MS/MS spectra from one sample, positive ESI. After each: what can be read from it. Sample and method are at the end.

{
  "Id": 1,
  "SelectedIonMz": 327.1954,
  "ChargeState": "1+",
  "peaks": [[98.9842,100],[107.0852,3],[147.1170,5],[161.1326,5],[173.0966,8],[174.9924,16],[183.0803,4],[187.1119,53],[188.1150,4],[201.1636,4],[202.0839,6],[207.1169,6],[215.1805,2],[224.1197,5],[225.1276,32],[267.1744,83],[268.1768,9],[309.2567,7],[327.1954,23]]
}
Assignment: Precursor loses C2H4O2 to 267.1744. Composition C21H27O3+; not identified further. (p = 1.00). Elutes at 5.3 min.
Candidates, with the chance of each: 20% COC(=O)C1(C)CCCC2(C)C1=CC(=O)c1cc(C(C)C)ccc12 as [M+H]+ | 13% COC(=O)C1(C)CCCC2(C)c3ccc(C(C)C)cc3C(=O)C(O)C12 as [M+H-H2O]+ | 67% not listed

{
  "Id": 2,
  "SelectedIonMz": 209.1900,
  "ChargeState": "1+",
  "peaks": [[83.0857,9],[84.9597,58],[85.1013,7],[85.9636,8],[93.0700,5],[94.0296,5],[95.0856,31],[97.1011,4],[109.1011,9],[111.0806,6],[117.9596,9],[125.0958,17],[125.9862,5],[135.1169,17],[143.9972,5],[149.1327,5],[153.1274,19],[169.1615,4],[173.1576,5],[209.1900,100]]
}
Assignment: Precursor loses C4H8 to 153.1274. Composition C14H25O+; not identified further. (p = 1.00). Elutes at 5.5 min.
Candidates for C14H26O2 [M+H-H2O]+, with the chance of each: 30% 2,4,7,9-Tetramethyl-5-decyne-4,7-diol, CC(C)CC(C)(O)C#CC(C)(O)CC(C)C | 70% not listed

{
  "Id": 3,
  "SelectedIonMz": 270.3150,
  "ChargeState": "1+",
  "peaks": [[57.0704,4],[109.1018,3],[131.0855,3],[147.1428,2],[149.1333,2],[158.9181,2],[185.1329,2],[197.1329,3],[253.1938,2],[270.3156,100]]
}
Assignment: Tentative composition C18H40N+. Elutes at 5.8 min.

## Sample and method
Species: Rattus norvegicus
MS platform: Q Exactive
Study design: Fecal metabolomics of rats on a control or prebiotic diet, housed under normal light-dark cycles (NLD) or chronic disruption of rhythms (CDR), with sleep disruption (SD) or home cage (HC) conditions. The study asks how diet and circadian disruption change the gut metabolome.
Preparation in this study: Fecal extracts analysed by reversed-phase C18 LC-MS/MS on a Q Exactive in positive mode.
Run details: treatment: control diet; material: feces; setting: normal light-dark cycle
Project: ONR Primary - Rat - fecal
